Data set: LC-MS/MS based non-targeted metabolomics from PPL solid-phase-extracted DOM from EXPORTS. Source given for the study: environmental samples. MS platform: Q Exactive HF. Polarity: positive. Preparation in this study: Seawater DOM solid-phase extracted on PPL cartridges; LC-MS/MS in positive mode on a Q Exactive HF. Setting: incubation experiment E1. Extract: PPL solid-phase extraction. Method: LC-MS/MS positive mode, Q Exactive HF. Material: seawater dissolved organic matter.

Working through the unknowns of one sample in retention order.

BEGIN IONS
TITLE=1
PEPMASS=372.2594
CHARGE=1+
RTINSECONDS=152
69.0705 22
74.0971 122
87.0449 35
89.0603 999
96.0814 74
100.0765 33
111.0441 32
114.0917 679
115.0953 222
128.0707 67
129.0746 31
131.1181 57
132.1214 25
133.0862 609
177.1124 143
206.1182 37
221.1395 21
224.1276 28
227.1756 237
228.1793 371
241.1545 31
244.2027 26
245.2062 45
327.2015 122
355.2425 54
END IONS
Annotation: Composition C16H38NO8+; not identified further. Likely class: Organooxygen compounds. This scan alone may not settle the call.
Fragment ions: 89.0603 C4H9O2+; 133.0862 C6H13O3+; 177.1124 C8H17O4+

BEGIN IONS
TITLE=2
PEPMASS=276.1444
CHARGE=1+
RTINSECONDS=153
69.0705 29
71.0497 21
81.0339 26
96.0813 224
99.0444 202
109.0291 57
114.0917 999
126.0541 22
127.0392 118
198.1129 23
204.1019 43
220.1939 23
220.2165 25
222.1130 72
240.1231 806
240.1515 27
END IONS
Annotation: Ion C12H22NO6+, likely [M+H]+ of C12H21NO6; structure open.
Fragment ions: 96.0813 C6H10N+; 99.0444 C5H7O2+; 109.0291 C6H5O2+; 114.0917 C6H12NO+; 127.0392 C6H7O3+; 204.1019 C12H14NO2+ (H8O4 lost); 222.1130 C12H16NO3+ (3 H2O lost); 240.1231 C12H18NO4+ (2 H2O lost)

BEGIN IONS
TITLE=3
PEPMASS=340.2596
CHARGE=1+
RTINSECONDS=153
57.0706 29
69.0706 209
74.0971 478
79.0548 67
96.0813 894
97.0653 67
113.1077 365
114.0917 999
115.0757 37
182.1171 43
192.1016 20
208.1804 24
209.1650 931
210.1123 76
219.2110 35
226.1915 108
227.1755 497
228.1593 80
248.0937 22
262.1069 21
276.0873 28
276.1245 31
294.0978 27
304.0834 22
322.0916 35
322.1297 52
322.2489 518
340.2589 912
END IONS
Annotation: Likely O=C1CCCCCNC(=O)CCCCCNC(=O)CCCCCN1 (C18H33N3O3, [M+H]+). Likely class: Lactams.
Possible structures for C18H33N3O3 [M+H]+ (probability): O=C1CCCCCNC(=O)CCCCCNC(=O)CCCCCN1, p=0.74; none of these, p=0.26
Fragment ions: 69.0706 C5H9+; 74.0971 C4H12N+; 79.0548 C6H7+; 96.0813 C6H10N+; 97.0653 C6H9O+; 113.1077 C6H13N2+; 114.0917 C6H12NO+; 209.1650 C12H21N2O+; 210.1123 C11H16NO3+; 226.1915 C12H24N3O+; 227.1755 C12H23N2O2+; 228.1593 C12H22NO3+; 340.2589 precursor

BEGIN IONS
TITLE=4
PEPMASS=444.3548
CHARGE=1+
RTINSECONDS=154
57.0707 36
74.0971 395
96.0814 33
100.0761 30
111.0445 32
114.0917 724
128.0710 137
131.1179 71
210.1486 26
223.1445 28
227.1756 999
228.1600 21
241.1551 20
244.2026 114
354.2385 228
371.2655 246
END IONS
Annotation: Fragments with one fitting formula: 131.1179 C6H15N2O+, 128.0710 C6H10NO2+, 114.0917 C6H12NO+, 74.0971 C4H12N+. No formula scored well. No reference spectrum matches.

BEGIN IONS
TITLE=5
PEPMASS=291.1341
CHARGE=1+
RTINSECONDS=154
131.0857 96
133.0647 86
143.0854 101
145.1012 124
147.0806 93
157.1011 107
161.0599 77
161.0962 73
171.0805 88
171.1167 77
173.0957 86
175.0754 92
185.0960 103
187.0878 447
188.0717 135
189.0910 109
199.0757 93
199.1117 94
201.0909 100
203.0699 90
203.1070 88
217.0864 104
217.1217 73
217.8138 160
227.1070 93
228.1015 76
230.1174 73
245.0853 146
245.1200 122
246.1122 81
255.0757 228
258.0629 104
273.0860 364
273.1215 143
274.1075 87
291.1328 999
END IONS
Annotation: Losses from the precursor: NH3 to 274.1075, CH3NO to 246.1122. Fragments with one fitting formula: 161.0962 C11H13O+, 147.0806 C10H11O+, 131.0857 C10H11+. No formula scored well. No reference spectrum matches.

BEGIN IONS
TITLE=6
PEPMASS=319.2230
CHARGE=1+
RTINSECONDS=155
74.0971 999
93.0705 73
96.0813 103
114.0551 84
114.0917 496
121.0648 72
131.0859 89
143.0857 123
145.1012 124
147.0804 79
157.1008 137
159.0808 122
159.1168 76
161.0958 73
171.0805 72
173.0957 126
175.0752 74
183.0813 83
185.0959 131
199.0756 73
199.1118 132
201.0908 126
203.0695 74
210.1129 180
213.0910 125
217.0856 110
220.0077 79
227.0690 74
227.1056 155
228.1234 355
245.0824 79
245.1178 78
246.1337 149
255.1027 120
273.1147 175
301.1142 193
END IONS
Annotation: Ion C15H31N2O5+, likely [M+NH4]+ of C15H27NO5; structure open.
Fragment ions: 74.0971 C4H12N+; 93.0705 C7H9+; 96.0813 C6H10N+; 114.0551 C5H8NO2+; 114.0917 C6H12NO+; 121.0648 C8H9O+; 131.0859 C10H11+; 143.0857 C11H11+; 145.1012 C11H13+; 147.0804 C10H11O+; 159.0808 C11H11O+; 159.1168 C12H15+; 161.0958 C11H13O+; 171.0805 C12H11O+; 175.0752 C11H11O2+; 246.1337 C11H20NO5+ (C4H11N lost)

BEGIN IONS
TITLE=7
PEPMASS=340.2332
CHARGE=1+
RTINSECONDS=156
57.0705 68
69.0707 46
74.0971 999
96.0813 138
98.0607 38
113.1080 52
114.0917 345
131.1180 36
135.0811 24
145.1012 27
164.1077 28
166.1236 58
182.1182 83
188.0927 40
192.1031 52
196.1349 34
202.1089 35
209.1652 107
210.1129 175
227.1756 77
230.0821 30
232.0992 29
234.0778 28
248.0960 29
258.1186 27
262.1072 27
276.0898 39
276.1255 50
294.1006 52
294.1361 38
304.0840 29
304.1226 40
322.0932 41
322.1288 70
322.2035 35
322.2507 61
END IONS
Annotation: Ranked ion formulas (unconfirmed): C15H34NO7+, score 0.52. Under C15H34NO7+: main product ions: 182.1182 C10H16NO2+, 166.1236 C10H16NO+, 69.0707 C5H9+, 57.0705 C4H9+. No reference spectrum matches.

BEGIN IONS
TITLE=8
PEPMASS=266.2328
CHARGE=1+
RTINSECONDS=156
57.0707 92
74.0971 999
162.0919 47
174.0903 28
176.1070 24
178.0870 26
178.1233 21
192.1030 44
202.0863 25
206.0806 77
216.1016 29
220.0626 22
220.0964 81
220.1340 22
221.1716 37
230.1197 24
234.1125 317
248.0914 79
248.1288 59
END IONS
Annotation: Tentative composition C13H32NO4+. The call may need more than this one scan.
Fragment ions: 57.0707 C4H9+

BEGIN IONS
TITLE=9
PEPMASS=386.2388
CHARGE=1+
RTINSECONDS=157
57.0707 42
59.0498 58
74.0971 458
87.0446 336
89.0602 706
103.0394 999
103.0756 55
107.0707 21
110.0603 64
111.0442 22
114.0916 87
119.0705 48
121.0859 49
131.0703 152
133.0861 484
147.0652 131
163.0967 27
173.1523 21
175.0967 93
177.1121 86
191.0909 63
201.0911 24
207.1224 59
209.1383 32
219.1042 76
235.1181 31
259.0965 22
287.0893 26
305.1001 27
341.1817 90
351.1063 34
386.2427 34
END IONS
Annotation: Tentative composition C16H36NO9+.
Fragment ions: 57.0707 C4H9+; 59.0498 C3H7O+; 87.0446 C4H7O2+; 89.0602 C4H9O2+; 103.0394 C4H7O3+; 103.0756 C5H11O2+; 119.0705 C5H11O3+; 121.0859 C5H13O3+; 131.0703 C6H11O3+; 133.0861 C6H13O3+; 147.0652 C6H11O4+; 175.0967 C8H15O4+; 177.1121 C8H17O4+; 341.1817 C14H29O9+ (C2H7N lost); 386.2427 precursor

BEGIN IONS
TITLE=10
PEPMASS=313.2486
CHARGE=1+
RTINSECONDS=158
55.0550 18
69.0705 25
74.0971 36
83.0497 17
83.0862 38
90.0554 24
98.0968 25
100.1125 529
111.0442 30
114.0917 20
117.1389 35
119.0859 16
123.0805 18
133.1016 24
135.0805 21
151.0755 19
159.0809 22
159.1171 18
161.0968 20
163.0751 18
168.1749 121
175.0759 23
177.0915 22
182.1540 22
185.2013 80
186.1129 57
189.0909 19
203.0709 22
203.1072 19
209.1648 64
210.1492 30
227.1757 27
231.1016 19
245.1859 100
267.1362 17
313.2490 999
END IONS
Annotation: Ion C17H33N2O3+, likely [M+H]+ of C17H32N2O3; structure open. Likely class: Fatty Acyls.
Possible structures for C17H32N2O3 [M+H]+ (probability): O=C(O)CCCCC(=O)NCCCCCCNC1CCCC1 (in silico), p=0.17; none of these, p=0.83
Fragment ions: 69.0705 C5H9+; 74.0971 C4H12N+; 83.0862 C6H11+; 90.0554 C3H8NO2+; 98.0968 C6H12N+; 100.1125 C6H14N+; 111.0442 C6H7O2+; 117.1389 C6H17N2+; 133.1016 C10H13+; 159.0809 C11H11O+; 168.1749 C11H22N+; 182.1540 C11H20NO+; 185.2013 C11H25N2+; 186.1129 C9H16NO3+; 209.1648 C12H21N2O+; 210.1492 C12H20NO2+; 227.1757 C12H23N2O2+ (C5H10O lost); 245.1859 C12H25N2O3+ (C5H8 lost); 313.2490 precursor

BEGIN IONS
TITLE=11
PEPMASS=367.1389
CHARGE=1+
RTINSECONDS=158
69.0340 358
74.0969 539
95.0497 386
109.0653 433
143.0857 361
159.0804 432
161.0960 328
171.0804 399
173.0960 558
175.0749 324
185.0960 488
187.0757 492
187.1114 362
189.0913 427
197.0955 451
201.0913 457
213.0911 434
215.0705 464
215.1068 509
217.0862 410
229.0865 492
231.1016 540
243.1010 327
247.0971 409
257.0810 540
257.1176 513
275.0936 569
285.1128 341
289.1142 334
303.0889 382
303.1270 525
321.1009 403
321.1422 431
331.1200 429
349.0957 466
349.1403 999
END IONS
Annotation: Tentative composition C18H23O8+.
Fragment ions: 69.0340 C4H5O+; 95.0497 C6H7O+; 109.0653 C7H9O+; 143.0857 C11H11+; 159.0804 C11H11O+; 161.0960 C11H13O+; 171.0804 C12H11O+; 173.0960 C12H13O+; 185.0960 C13H13O+; 187.0757 C12H11O2+; 189.0913 C12H13O2+; 201.0913 C13H13O2+; 213.0911 C14H13O2+; 215.0705 C13H11O3+; 215.1068 C14H15O2+; 217.0862 C13H13O3+; 229.0865 C14H13O3+; 231.1016 C14H15O3+; 247.0971 C14H15O4+; 257.0810 C15H13O4+; 257.1176 C16H17O3+; 285.1128 C17H17O4+ (CH6O4 lost)

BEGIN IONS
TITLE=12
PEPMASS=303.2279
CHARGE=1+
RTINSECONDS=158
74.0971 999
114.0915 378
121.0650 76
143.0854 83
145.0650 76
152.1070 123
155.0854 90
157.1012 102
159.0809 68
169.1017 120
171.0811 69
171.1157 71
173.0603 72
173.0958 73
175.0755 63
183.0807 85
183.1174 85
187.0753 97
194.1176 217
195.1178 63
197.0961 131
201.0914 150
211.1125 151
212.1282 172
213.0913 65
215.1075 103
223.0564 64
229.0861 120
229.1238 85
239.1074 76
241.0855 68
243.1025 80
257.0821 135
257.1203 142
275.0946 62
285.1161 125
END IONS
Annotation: Fragments with one fitting formula: 114.0915 C6H12NO+, 74.0971 C4H12N+. No formula scored well. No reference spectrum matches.

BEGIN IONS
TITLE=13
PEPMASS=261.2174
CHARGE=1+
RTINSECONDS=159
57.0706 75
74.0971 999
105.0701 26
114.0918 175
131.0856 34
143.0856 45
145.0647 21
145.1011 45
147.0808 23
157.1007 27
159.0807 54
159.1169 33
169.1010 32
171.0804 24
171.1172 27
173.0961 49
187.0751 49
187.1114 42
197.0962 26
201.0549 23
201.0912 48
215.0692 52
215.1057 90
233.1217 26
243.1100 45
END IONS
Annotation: Fragments with one fitting formula: 114.0918 C6H12NO+, 74.0971 C4H12N+, 57.0706 C4H9+. Ranked ion formulas (unconfirmed): C13H29N2O3+, score 0.35. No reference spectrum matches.

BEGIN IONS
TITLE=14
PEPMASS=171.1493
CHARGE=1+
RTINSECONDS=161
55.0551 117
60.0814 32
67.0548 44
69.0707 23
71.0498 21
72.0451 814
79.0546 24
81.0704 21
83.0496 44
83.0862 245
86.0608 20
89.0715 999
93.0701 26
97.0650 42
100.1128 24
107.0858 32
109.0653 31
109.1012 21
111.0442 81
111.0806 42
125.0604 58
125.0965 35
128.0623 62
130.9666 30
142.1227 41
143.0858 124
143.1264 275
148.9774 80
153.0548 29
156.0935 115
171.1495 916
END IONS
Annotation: Tentatively 3-Cyclohexyl-1,1-dimethylurea, CN(C)C(=O)NC1CCCCC1 (C9H18N2O, [M+H]+).
Possible structures for C9H18N2O [M+H]+ (probability): 3-Cyclohexyl-1,1-dimethylurea, CN(C)C(=O)NC1CCCCC1, p=0.62; none of these, p=0.38
Fragment ions: 55.0551 C4H7+; 67.0548 C5H7+; 72.0451 C3H6NO+ (C6H13N lost); 83.0496 C5H7O+ (C4H12N2 lost); 83.0862 C6H11+ (C3H8N2O lost); 89.0715 C3H9N2O+ (C6H10 lost); 97.0650 C6H9O+ (C3H10N2 lost); 111.0806 C7H11O+ (C2H8N2 lost); 142.1227 C8H16NO+ (CH3N lost); 171.1495 precursor

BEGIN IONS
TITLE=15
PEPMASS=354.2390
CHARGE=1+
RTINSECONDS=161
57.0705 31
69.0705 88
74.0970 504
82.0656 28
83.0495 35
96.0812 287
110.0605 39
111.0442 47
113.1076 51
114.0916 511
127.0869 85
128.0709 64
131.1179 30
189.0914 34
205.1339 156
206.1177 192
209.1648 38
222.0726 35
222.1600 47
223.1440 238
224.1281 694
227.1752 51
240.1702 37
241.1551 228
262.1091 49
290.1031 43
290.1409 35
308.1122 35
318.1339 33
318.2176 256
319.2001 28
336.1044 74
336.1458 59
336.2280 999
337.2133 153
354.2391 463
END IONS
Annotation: Composition C18H32N3O4+; not identified further.
Fragment ions: 69.0705 C5H9+; 74.0970 C4H12N+; 96.0812 C6H10N+; 111.0442 C6H7O2+; 113.1076 C6H13N2+; 114.0916 C6H12NO+; 127.0869 C6H11N2O+; 128.0709 C6H10NO2+; 205.1339 C12H17N2O+; 206.1177 C12H16NO2+; 222.1600 C12H20N3O+; 223.1440 C12H19N2O2+; 224.1281 C12H18NO3+; 241.1551 C12H21N2O3+; 337.2133 C18H29N2O4+ (NH3 lost); 354.2391 precursor

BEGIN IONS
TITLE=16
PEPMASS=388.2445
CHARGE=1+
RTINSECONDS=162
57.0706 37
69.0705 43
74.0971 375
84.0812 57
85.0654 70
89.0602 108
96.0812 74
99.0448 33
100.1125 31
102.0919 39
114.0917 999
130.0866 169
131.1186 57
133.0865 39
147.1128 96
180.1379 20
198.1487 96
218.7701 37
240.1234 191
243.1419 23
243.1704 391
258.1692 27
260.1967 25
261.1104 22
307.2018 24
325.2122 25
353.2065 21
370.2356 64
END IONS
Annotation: Ion C18H34N3O6+, likely [M+H]+ of C18H33N3O6; structure open. Likely class: Carboxylic acids and derivatives.
Fragment ions: 69.0705 C5H9+; 74.0971 C4H12N+; 84.0812 C5H10N+; 85.0654 C5H9O+; 89.0602 C4H9O2+; 96.0812 C6H10N+; 114.0917 C6H12NO+; 130.0866 C6H12NO2+; 131.1186 C6H15N2O+; 147.1128 C6H15N2O2+; 198.1487 C11H20NO2+; 240.1234 C12H18NO4+; 243.1704 C12H23N2O3+; 370.2356 C18H32N3O5+ (H2O lost)
